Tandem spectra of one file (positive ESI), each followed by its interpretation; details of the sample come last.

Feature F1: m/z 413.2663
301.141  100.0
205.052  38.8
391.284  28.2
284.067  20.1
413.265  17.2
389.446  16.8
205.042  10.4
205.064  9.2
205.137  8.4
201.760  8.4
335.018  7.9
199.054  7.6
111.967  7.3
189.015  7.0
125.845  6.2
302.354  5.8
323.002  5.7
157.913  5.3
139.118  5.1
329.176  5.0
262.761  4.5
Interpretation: Tentatively Diisooctyl phthalate, CC(C)CCCCCOC(=O)c1ccccc1C(=O)OCCCCCC(C)C or a related isomer (C24H38O4, [M+Na]+). RT 43 s.

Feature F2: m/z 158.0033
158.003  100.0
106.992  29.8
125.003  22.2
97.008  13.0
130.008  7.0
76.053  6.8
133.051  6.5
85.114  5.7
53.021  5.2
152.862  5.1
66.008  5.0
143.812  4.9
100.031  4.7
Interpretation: Losses from the precursor: CO to 130.008. RT 78 s.

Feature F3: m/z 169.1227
169.122  100.0 [C10H17O2+ precursor]
123.117  47.5 [C9H15+ (CH2O2 lost)]
109.101  32.2 [C8H13+ (C2H4O2 lost)]
139.112  27.7 [C9H15O+ (CH2O lost)]
121.101  12.6 [C9H13+ (CH4O2 lost)]
109.065  8.3 [C7H9O+ (C3H8O lost)]
111.080  7.8 [C7H11O+ (C3H6O lost)]
166.134  7.6
165.045  7.5
93.938  7.1
104.061  6.9 [C8H8+•]
91.127  6.7
51.968  6.7
57.932  6.7
129.151  6.5
149.185  6.4
117.009  6.3
54.907  6.2
60.950  6.0
64.911  6.0
Interpretation: C10H17O2+; most likely C10H16O2 as [M+H]+. No structure assigned. Confidence 0.85. RT 104 s.
Chance of each structure for C10H16O2 [M+H]+: Geranic acid, CC(C)=CCCC(C)=CC(=O)O, p=0.22; 2(3H)-Benzofuranone, hexahydro-3a,7a-dimethyl-, cis-, CC12CCCCC1(C)OC(=O)C2, p=0.05; none of these, p=0.73

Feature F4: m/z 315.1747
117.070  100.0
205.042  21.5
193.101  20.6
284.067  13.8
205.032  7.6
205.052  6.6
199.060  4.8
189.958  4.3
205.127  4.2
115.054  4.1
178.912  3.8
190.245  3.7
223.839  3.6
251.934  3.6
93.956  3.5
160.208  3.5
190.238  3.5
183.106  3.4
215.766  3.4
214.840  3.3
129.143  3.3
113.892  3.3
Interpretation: Fragments with one fitting formula: 117.070 C9H9+. Ranked ion formulas (unconfirmed): C23H23O+ (score 0.20, explains 30%). RT 1123 s.

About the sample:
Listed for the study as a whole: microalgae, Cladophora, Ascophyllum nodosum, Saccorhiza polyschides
Mass spectrometer: LTQ Orbitrap
Study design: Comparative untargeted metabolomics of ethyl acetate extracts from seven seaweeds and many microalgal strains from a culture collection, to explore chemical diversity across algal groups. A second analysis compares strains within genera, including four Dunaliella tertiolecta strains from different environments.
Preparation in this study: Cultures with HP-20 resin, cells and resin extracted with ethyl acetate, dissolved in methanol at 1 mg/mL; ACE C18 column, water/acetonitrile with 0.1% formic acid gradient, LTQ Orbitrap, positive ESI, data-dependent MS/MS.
Extract: ethyl acetate
Strain: CCAP 211-75
Material: microalgal culture extract
Project: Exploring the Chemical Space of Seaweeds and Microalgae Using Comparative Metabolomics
